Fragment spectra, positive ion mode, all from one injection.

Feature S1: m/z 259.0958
(90.972, 4) (117.961, 4) (142.080, 4) (143.090, 4) (146.071, 3) (152.063, 3) (159.084, 4) (162.028, 3) (163.007, 3) (173.058, 3) [C11H9O2+ (loss of C4H6O2)]
(185.060, 3) [C12H9O2+ (loss of C3H6O2)] (189.031, 3) (190.060, 4) (190.972, 3) (201.056, 7) [C12H9O3+ (loss of C3H6O)] (203.068, 2) (205.057, 4) (208.101, 3) (213.042, 5) (213.092, 5) [C14H13O2+ (loss of CH2O2)]
(217.051, 6) [C12H9O4+ (loss of C3H6)] (217.084, 2) (226.062, 4) (227.005, 3) (227.070, 18) [C14H11O3+ (loss of CH4O)] (228.048, 3) (228.132, 2) (229.049, 18) [C13H9O4+ (loss of C2H6)] (230.055, 3) (231.104, 3)
(243.068, 16) [C14H11O4+ (loss of CH4)] (244.050, 2) (244.075, 3) (253.894, 5) (256.274, 3) (259.097, 100) [precursor]
Interpretation: C15H15O4+; most likely C15H14O4 as [M+H]+. No structure assigned. Estimated probability 0.80. Observed at 13.1 min.
Candidates for C15H14O4 [M+H]+, with the chance of each: 4-methoxy-8,8-dimethylpyrano[2,3-f]chromen-2-one, COc1cc(=O)oc2c3c(ccc12)OC(C)(C)C=C3, p=0.08; Xanthoxyletin, COc1c2c(cc3oc(=O)ccc13)OC(C)(C)C=C2, p=0.07; 5-Methoxyseselin, COc1cc2c(c3oc(=O)ccc13)C=CC(C)(C)O2, p=0.04; Alloxanthoxyletin, COc1cc2oc(=O)ccc2c2c1C=CC(C)(C)O2, p=0.04; none of these, p=0.77

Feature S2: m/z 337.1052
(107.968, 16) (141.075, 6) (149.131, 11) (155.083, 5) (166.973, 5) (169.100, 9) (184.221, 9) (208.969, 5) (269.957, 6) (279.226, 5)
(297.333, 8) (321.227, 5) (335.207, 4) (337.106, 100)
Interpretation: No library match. Candidate ion formulas, none certain: C13H22O8P+ (score 0.10, explains 43%). Observed at 13.2 min.

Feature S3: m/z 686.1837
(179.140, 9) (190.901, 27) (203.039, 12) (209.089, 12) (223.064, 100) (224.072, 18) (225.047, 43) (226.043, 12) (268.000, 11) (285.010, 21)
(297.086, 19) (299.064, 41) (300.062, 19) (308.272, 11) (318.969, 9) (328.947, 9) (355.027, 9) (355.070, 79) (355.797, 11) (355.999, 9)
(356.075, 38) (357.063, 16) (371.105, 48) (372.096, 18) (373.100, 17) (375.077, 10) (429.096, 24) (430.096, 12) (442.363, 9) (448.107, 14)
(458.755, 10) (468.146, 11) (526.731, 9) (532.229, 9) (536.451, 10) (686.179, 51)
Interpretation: Reads as siloxane background ion. A better scan would help confirm this. Estimated probability 0.93. Observed at 13.0 min.

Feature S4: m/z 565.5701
(80.948, 4) (90.978, 11) (158.965, 17) (162.911, 4) (182.900, 7) (184.894, 5) (190.014, 4) (191.165, 5) (200.957, 4) (215.054, 4)
(218.145, 4) (226.948, 5) (233.229, 4) (240.212, 5) (258.909, 4) (274.111, 5) (281.296, 25) [C18H37N2+] (282.281, 100) [C18H36NO+] (283.284, 22) (287.820, 5)
(299.304, 22) [C18H39N2O+] (309.316, 9) [C21H41O+] (310.310, 80) [C20H40NO+] (311.314, 14) (327.305, 8) (327.336, 16) [C20H43N2O+] (348.802, 4) (351.803, 4) (352.806, 6) (367.719, 4)
(396.783, 4) (421.252, 4) (500.171, 4) (562.332, 9) (562.504, 4) (565.569, 91) [precursor]
Interpretation: [M+H]+ of C36H72N2O2; probably N-[2-(hexadecanoylamino)ethyl]octadecanamide, CCCCCCCCCCCCCCCCCC(=O)NCCNC(=O)CCCCCCCCCCCCCCC or a near isomer. Likely class: Fatty Acyls. A better scan would help confirm this. Estimated probability 0.74. Observed at 13.1 min.
Candidates for C36H72N2O2 [M+H]+, with the chance of each: N-[2-(hexadecanoylamino)ethyl]octadecanamide, CCCCCCCCCCCCCCCCCC(=O)NCCNC(=O)CCCCCCCCCCCCCCC, p=0.74; none of these, p=0.26

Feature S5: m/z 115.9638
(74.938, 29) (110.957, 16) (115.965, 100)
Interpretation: Reads as inorganic or metal-containing ion. Estimated probability 0.80. Observed at 13.0 min.

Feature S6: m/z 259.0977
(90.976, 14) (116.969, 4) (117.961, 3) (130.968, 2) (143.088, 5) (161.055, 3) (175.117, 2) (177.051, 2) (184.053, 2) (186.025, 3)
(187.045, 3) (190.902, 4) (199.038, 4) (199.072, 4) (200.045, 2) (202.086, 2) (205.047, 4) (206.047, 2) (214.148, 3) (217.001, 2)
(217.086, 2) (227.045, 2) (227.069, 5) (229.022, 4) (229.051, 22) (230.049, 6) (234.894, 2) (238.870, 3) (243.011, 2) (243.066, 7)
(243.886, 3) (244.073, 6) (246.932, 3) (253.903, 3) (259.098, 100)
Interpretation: Tentative composition C15H15O4+. Observed at 13.1 min.

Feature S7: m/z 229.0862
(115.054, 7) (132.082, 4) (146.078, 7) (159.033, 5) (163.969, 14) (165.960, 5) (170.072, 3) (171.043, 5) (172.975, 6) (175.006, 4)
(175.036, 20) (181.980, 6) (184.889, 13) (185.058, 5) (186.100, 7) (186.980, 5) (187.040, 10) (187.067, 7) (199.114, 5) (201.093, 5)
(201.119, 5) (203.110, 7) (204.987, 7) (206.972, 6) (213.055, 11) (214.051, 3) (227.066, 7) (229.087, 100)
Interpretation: Tentative composition C14H13O3+. Observed at 13.1 min.

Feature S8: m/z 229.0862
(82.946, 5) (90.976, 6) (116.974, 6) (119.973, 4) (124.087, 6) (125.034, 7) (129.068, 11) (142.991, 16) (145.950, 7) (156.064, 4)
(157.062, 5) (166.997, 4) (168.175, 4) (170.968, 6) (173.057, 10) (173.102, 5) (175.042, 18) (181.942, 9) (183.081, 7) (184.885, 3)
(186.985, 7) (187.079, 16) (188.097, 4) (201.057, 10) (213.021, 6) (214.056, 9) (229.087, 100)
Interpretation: Ion formula C14H13O3+; adduct and structure open. A better scan would help confirm this. Observed at 13.1 min.

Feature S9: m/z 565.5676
(90.975, 4) (156.081, 3) (158.965, 4) (184.892, 5) (190.907, 3) (192.024, 3) (215.932, 2) (232.765, 3) (232.993, 2) (233.915, 2)
(256.977, 2) (258.891, 2) (281.293, 4) [C18H37N2+] (282.280, 100) [C18H36NO+] (283.250, 3) (283.284, 12) (284.276, 3) (288.859, 2) (295.224, 2) (299.300, 8)
(300.312, 4) (304.978, 2) (309.325, 9) [C20H41N2+] (309.981, 2) (310.310, 70) [C20H40NO+] (311.316, 12) (311.354, 2) (312.320, 3) (313.183, 2) (327.341, 22)
(327.388, 2) (328.342, 4) (337.105, 4) (476.715, 2) (548.495, 3) (565.568, 93) [precursor]
Interpretation: [M+H]+ of C36H72N2O2; probably N-[2-(hexadecanoylamino)ethyl]octadecanamide, CCCCCCCCCCCCCCCCCC(=O)NCCNC(=O)CCCCCCCCCCCCCCC or a near isomer. Estimated probability 0.71. Observed at 13.1 min.
Candidates for C36H72N2O2 [M+H]+, with the chance of each: N-[2-(hexadecanoylamino)ethyl]octadecanamide, CCCCCCCCCCCCCCCCCC(=O)NCCNC(=O)CCCCCCCCCCCCCCC, p=0.71; none of these, p=0.29

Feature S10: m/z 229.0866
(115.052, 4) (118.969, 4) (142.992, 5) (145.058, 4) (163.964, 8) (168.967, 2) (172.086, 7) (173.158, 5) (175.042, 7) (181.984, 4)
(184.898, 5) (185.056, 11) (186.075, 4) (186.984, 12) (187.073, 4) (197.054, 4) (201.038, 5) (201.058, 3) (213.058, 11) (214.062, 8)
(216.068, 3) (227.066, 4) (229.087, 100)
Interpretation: Ion formula C14H13O3+; adduct and structure open. A better scan would help confirm this. Observed at 13.1 min.

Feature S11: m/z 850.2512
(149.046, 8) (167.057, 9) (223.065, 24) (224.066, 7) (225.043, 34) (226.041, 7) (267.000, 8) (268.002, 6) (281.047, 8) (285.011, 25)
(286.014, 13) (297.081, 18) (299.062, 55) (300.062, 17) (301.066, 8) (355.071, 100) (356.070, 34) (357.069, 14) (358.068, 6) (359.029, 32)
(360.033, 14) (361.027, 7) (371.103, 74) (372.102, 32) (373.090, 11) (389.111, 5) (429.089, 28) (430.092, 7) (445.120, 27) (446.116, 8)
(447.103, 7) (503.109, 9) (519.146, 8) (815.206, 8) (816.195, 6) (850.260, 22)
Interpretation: Reads as siloxane background ion. Estimated probability 0.95. Observed at 13.2 min.

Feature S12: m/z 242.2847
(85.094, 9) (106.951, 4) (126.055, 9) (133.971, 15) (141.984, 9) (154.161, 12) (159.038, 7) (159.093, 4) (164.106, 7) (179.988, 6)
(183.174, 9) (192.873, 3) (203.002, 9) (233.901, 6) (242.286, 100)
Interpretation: Tentative composition C16H36N+. Observed at 13.1 min.

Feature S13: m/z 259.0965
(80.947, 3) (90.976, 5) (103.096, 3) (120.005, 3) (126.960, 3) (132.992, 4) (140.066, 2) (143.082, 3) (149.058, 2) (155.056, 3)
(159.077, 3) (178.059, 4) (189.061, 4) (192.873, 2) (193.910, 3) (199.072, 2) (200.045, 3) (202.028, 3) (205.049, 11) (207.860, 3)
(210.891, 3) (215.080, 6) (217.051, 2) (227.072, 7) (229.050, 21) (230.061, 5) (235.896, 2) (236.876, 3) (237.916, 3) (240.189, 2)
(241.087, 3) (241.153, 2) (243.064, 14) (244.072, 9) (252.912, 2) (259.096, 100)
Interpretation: Ion formula C15H15O4+; adduct and structure open. Observed at 13.1 min.

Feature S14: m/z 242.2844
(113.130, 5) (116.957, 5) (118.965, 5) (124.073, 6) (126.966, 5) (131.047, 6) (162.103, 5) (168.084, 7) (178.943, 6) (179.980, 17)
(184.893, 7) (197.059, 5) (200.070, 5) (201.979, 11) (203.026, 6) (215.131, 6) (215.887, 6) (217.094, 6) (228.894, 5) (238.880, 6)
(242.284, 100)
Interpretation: Tentative composition C16H36N+. Observed at 13.0 min.

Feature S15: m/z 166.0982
(82.946, 8) (84.056, 9) [C3H6N3+ (loss of C5H6O)] (109.076, 11) [C6H9N2+ (loss of C2H3NO)] (123.078, 11) (124.088, 62) [C6H10N3+ (loss of C2H2O)] (125.075, 17) (137.089, 9) (149.083, 7) (151.094, 8) (166.098, 100) [precursor]
Interpretation: C8H12N3O+; most likely C8H11N3O as [M+H]+. No structure assigned. A better scan would help confirm this. Estimated probability 0.74. Observed at 13.2 min.
Candidates for C8H11N3O [M+H]+, with the chance of each: N-(2,5-dimethylpyrimidin-4-yl)acetamide, CC(=O)Nc1nc(C)ncc1C (in silico), p=0.07; CC(=O)Nc1cnc(C)nc1C (in silico), p=0.03; CC(=O)Nc1nc(C)cnc1C (in silico), p=0.03; none of these, p=0.87

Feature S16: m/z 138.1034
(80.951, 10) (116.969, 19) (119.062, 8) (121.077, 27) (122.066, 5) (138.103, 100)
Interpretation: Tentative composition C7H12N3+. A better scan would help confirm this. Observed at 13.3 min.

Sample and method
Sample origin: Citrus sinensis
Mass spectrometer: maXis 4G
Preparation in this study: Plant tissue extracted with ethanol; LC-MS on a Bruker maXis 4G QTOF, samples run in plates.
This injection: hlb disease rating: 1; health: Survivor; material: Roots; strain: Hamlin; genotype: rootstock: Swingle
Data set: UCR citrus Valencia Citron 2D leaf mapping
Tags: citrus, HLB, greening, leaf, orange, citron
